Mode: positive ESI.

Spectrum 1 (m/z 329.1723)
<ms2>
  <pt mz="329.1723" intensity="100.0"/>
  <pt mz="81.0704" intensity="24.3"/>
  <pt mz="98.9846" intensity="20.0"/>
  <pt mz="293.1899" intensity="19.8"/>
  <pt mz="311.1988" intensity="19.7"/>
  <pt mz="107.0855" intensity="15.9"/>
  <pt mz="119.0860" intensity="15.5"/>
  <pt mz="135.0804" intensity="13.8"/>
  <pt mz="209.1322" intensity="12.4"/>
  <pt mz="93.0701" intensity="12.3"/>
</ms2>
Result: Low-mass fragments fit 135.0804 C9H11O+, 119.0860 C9H11+, 107.0855 C8H11+, 93.0701 C7H9+, 81.0704 C6H9+. Retention 4.5 min.

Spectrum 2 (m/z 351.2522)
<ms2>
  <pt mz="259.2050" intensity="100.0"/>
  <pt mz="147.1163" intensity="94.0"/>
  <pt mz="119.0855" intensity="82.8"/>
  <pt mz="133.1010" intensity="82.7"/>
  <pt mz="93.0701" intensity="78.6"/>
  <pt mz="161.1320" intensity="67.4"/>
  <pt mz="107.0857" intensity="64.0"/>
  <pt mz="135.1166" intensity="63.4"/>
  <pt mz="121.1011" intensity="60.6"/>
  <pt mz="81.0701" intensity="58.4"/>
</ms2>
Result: Low-mass fragments fit 161.1320 C12H17+, 119.0855 C9H11+, 107.0857 C8H11+, 93.0701 C7H9+, 81.0701 C6H9+. Retention 4.4 min.

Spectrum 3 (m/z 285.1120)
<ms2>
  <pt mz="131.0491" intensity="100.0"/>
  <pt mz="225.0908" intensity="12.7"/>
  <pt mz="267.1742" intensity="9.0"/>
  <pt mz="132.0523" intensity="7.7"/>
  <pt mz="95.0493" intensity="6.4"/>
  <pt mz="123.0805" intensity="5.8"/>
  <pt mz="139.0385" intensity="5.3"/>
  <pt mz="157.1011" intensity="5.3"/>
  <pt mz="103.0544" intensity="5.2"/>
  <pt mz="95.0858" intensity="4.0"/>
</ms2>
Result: Low-mass fragments fit 157.1011 C12H13+, 123.0805 C8H11O+, 103.0544 C8H7+, 95.0493 C6H7O+. Retention 4.2 min.

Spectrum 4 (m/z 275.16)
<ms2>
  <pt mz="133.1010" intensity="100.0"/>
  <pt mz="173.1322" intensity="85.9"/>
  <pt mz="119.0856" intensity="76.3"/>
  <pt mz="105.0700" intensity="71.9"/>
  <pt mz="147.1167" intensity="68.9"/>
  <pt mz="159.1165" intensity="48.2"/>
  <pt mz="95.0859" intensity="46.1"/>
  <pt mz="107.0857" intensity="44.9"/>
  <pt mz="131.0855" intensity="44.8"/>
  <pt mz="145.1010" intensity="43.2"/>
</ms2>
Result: Low-mass fragments fit 119.0856 C9H11+, 107.0857 C8H11+, 105.0700 C8H9+, 95.0859 C7H11+. Retention 4.5 min.

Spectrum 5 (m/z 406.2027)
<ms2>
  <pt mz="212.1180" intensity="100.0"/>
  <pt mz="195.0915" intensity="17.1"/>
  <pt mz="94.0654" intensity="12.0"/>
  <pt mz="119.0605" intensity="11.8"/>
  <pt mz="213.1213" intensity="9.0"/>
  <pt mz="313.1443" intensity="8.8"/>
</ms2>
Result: Low-mass fragments fit 119.0605 C7H7N2+, 94.0654 C6H8N+. Retention 4.2 min.

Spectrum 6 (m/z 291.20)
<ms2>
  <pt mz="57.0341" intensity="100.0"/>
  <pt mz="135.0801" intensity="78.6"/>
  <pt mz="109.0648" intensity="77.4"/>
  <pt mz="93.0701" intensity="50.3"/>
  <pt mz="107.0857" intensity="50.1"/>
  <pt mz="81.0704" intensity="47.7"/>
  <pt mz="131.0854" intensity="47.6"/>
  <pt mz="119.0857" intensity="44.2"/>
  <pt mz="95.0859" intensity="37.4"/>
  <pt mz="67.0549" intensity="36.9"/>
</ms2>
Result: Low-mass fragments fit 81.0704 C6H9+, 67.0549 C5H7+, 57.0341 C3H5O+. Retention 5.0 min.

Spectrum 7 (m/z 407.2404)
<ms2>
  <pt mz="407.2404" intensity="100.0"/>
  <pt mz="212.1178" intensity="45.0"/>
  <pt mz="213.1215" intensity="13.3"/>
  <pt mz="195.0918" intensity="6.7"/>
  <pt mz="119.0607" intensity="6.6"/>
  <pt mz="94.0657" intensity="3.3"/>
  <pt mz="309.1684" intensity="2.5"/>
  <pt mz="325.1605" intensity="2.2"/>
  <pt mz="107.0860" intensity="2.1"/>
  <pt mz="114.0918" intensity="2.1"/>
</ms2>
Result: Low-mass fragments fit 119.0607 C7H7N2+, 94.0657 C6H8N+. Retention 4.3 min.

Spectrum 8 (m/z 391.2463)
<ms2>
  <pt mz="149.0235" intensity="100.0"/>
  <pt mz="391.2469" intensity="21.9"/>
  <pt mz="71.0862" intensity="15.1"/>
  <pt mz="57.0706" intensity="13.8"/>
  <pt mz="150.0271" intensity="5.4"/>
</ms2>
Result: Low-mass fragments fit 71.0862 C5H11+. Retention 4.9 min.

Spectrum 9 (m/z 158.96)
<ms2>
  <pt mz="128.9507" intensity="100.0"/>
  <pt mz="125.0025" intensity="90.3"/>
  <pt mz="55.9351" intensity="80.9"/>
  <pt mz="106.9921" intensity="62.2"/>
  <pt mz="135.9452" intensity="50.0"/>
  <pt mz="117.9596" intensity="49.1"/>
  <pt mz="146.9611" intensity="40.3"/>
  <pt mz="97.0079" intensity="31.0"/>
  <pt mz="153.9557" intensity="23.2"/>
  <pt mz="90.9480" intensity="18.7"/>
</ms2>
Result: Likely inorganic or metal-containing ion. Estimated probability 0.80. Retention 4.3 min.

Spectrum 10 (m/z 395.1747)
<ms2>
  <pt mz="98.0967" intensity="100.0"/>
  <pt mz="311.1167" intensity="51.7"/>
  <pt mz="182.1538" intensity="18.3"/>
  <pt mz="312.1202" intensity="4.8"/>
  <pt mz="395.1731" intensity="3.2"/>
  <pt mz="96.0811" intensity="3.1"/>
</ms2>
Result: Low-mass fragments fit 98.0967 C6H12N+. Retention 4.4 min.

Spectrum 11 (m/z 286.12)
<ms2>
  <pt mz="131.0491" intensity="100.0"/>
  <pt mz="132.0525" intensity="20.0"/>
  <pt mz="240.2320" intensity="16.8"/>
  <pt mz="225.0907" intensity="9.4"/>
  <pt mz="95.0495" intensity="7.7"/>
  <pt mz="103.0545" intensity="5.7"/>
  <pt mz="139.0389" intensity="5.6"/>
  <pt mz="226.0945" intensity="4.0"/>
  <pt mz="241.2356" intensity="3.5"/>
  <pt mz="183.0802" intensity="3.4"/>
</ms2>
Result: Low-mass fragments fit 139.0389 C7H7O3+, 103.0545 C8H7+, 95.0495 C6H7O+. Retention 4.3 min.

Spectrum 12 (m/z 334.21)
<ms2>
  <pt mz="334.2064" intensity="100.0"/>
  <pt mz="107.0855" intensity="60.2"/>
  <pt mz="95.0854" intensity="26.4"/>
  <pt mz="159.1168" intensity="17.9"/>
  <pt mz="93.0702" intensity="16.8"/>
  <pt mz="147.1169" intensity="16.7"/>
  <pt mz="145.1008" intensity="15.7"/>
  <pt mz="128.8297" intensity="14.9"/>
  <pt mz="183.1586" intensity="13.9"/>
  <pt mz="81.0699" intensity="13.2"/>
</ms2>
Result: Low-mass fragments fit 107.0855 C8H11+, 95.0854 C7H11+, 93.0702 C7H9+, 81.0699 C6H9+. Retention 4.7 min.

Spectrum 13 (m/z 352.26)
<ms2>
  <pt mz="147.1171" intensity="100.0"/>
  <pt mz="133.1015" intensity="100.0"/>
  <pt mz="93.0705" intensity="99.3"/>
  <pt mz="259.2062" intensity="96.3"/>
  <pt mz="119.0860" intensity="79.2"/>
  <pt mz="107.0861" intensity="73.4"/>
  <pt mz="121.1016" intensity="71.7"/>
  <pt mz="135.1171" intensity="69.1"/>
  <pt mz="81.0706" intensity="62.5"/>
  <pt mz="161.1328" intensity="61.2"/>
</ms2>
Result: Low-mass fragments fit 161.1328 C12H17+, 119.0860 C9H11+, 107.0861 C8H11+, 93.0705 C7H9+, 81.0706 C6H9+. Retention 4.9 min.

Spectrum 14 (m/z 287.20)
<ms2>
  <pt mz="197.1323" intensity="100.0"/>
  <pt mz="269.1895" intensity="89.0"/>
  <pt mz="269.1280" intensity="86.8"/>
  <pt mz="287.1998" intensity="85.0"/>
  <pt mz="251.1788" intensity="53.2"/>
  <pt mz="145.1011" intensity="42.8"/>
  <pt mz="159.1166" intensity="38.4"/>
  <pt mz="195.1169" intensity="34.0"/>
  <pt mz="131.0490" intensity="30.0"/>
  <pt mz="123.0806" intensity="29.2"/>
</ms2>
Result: Low-mass fragments fit 123.0806 C8H11O+. Retention 4.3 min.

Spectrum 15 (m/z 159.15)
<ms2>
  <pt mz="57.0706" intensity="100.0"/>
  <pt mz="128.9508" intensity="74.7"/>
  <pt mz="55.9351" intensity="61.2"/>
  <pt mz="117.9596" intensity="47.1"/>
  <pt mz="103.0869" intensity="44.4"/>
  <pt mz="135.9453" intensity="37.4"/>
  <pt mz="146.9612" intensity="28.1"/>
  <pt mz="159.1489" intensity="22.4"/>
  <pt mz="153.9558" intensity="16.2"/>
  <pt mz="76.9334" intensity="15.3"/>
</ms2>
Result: Low-mass fragments fit 103.0869 C4H11N2O+, 57.0706 C4H9+. Retention 4.5 min.

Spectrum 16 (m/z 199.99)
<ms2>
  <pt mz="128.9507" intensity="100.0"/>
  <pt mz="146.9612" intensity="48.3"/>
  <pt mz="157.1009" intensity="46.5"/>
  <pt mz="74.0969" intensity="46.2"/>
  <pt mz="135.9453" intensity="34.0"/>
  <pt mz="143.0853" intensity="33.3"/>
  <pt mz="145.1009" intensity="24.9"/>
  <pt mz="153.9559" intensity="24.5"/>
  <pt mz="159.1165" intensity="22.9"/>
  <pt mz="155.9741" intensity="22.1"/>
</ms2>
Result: Probably not a sample metabolite as such: iron adduct ion, FeC4H13O3Cl+. Estimated probability 0.94. Retention 4.5 min.

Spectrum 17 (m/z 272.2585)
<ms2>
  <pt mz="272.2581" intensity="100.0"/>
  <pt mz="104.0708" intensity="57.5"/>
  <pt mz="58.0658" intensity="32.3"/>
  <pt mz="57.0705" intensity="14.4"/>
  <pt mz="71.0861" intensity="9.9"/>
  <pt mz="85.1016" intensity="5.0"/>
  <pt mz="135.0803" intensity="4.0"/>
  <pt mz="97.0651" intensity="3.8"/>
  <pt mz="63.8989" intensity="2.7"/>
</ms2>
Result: Low-mass fragments fit 104.0708 C4H10NO2+, 85.1016 C6H13+, 71.0861 C5H11+, 58.0658 C3H8N+, 57.0705 C4H9+. Retention 4.5 min.

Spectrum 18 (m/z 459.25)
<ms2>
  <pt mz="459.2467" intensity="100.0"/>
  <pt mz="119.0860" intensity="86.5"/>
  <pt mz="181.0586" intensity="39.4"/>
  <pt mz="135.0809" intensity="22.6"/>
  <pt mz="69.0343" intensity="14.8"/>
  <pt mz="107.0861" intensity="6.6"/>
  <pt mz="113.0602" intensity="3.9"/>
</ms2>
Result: Low-mass fragments fit 135.0809 C9H11O+, 119.0860 C9H11+, 107.0861 C8H11+. Retention 5.0 min.

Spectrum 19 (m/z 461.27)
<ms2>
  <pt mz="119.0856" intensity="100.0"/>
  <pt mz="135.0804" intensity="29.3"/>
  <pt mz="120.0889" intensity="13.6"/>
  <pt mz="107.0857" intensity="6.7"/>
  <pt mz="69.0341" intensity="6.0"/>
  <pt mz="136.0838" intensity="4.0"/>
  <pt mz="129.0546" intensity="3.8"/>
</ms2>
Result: Low-mass fragments fit 135.0804 C9H11O+, 119.0856 C9H11+, 107.0857 C8H11+, 69.0341 C4H5O+. Retention 4.9 min.

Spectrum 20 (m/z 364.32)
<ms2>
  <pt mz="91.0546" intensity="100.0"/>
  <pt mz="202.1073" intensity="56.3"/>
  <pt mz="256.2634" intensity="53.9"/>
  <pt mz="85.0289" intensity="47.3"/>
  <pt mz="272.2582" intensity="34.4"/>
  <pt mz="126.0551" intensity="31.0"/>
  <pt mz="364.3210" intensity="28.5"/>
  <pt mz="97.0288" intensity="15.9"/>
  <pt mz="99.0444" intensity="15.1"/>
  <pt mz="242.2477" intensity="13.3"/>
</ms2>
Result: Low-mass fragments fit 126.0551 C6H8NO2+, 99.0444 C5H7O2+, 97.0288 C5H5O2+, 91.0546 C7H7+, 85.0289 C4H5O2+. Commonly read as 91.0546 (benzyl or tropylium), though other structures fit. Retention 5.1 min.

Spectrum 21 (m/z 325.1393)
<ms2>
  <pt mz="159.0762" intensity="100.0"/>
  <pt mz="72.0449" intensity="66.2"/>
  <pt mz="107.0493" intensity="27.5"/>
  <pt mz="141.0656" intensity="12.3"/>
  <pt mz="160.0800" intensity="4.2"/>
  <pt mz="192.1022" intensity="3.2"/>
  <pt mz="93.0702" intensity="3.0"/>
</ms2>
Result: Low-mass fragments fit 159.0762 C6H11N2O3+, 141.0656 C6H9N2O2+, 107.0493 C7H7O+, 72.0449 C3H6NO+. Retention 4.9 min.

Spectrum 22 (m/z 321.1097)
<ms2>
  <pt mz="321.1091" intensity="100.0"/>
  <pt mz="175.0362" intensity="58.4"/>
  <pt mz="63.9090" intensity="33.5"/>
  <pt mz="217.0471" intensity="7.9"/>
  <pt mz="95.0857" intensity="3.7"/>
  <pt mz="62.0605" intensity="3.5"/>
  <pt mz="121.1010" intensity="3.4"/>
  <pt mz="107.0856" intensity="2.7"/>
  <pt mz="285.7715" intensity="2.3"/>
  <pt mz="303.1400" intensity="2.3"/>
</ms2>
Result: Low-mass fragments fit 95.0857 C7H11+, 62.0605 C2H8NO+. Retention 4.5 min.

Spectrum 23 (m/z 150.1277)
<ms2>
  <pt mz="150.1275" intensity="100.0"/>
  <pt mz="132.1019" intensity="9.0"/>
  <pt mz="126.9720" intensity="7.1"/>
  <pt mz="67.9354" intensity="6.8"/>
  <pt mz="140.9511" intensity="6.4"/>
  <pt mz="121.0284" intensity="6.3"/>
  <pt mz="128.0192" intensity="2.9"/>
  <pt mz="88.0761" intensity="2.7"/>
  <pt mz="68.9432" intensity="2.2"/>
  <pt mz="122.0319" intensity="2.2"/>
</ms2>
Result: No annotation. Retention 4.2 min.

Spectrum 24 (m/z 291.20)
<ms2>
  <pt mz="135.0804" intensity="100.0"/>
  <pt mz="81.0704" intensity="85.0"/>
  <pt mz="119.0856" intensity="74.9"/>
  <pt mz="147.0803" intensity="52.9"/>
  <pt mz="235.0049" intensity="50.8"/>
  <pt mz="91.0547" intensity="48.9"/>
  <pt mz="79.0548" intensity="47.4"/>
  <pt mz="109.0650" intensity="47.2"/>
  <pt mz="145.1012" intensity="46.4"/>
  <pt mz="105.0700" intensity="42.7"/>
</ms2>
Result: Low-mass fragments fit 91.0547 C7H7+, 81.0704 C6H9+, 79.0548 C6H7+. Commonly read as 91.0547 (benzyl or tropylium), though other structures fit. Retention 4.3 min.

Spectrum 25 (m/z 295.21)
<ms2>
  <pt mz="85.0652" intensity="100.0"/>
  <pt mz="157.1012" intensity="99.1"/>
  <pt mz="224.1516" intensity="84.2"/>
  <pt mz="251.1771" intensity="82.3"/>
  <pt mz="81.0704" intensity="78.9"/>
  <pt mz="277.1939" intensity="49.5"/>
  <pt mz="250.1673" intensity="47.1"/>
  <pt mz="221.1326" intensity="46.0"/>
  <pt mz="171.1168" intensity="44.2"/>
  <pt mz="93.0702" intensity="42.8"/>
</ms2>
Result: Low-mass fragments fit 93.0702 C7H9+, 85.0652 C5H9O+, 81.0704 C6H9+. Retention 5.0 min.

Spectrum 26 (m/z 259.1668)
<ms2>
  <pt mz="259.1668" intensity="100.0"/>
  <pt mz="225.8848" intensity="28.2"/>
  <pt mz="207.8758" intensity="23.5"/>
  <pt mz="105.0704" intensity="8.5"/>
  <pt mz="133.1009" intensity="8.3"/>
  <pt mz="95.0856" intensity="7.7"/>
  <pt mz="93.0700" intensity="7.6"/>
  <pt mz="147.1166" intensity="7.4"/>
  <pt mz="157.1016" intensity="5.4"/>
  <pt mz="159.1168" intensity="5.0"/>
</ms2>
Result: Low-mass fragments fit 105.0704 C8H9+, 95.0856 C7H11+, 93.0700 C7H9+. Retention 4.8 min.

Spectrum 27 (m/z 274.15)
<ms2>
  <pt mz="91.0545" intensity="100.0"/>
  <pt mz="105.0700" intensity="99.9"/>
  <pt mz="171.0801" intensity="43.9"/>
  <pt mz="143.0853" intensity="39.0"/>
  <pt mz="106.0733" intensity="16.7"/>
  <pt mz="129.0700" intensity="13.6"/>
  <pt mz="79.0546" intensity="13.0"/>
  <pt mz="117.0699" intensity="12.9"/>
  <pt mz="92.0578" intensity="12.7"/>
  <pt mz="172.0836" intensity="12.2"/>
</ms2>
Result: No confident match or formula. Retention 4.4 min.

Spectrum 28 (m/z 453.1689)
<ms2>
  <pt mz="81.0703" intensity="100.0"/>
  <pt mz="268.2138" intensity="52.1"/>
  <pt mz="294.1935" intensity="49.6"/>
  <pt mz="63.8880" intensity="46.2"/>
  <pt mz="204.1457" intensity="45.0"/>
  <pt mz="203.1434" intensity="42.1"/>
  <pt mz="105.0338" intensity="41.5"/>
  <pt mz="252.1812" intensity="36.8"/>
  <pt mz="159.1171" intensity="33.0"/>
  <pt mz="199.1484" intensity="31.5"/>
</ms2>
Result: Low-mass fragments fit 81.0703 C6H9+. Retention 4.9 min.

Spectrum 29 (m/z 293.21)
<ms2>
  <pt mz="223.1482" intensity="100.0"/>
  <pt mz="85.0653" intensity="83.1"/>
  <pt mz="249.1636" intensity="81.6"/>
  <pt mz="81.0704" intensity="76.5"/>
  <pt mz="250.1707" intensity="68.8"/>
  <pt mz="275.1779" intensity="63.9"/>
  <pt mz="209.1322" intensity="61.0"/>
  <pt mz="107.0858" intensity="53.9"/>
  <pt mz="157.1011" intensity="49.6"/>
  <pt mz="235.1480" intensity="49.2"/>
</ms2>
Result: Low-mass fragments fit 107.0858 C8H11+, 85.0653 C5H9O+, 81.0704 C6H9+. Retention 4.6 min.

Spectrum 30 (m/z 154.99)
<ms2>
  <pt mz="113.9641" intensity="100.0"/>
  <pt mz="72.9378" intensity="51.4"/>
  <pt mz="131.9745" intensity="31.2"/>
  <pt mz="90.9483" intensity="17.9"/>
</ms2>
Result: Likely inorganic or metal-containing ion. Estimated probability 0.80. Retention 5.0 min.

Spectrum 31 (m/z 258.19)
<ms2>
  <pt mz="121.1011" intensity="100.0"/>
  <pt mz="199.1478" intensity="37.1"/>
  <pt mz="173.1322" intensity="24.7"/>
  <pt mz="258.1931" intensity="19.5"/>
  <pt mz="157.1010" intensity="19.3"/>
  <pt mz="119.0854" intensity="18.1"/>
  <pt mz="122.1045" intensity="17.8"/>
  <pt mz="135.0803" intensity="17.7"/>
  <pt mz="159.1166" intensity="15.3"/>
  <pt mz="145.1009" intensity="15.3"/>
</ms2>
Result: Not annotated. Retention 4.4 min.

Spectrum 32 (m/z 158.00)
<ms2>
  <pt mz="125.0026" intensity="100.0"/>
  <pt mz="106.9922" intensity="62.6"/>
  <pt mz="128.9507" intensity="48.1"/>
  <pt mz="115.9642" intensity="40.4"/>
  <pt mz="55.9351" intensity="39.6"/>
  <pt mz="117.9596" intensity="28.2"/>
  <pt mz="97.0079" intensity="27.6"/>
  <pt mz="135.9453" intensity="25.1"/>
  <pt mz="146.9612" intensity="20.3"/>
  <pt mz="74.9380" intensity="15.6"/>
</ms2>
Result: Likely inorganic or metal-containing ion. Estimated probability 0.80. Retention 4.5 min.

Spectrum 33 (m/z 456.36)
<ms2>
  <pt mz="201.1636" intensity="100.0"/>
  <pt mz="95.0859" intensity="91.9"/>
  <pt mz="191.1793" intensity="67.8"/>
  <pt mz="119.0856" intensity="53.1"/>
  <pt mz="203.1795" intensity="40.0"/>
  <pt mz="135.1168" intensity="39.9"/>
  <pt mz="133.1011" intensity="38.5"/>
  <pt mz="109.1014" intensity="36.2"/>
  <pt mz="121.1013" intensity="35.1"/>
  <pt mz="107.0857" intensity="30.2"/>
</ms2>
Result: Low-mass fragments fit 119.0856 C9H11+, 109.1014 C8H13+, 107.0857 C8H11+, 95.0859 C7H11+. Retention 4.5 min.

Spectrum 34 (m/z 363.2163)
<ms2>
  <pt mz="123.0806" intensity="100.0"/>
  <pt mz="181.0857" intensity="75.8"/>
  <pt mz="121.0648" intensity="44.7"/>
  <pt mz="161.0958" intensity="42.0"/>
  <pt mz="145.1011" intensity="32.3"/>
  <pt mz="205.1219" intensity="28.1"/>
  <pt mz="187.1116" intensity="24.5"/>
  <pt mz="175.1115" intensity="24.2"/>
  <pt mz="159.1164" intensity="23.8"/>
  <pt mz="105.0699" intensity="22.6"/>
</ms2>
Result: Low-mass fragments fit 123.0806 C8H11O+, 121.0648 C8H9O+, 105.0699 C8H9+. Retention 4.5 min.

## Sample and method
Source: Euphorbiaceae
Acquired on: Q-Exactive Plus
Preparation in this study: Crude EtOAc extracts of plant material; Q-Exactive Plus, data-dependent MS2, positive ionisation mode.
Setting: New Caledonia
Extract: ethyl acetate
Material: plant crude extract
Method: Q-Exactive Plus, ddMS2, positive mode
Study: New Caledonian Euphorbiaceae part1
MassIVE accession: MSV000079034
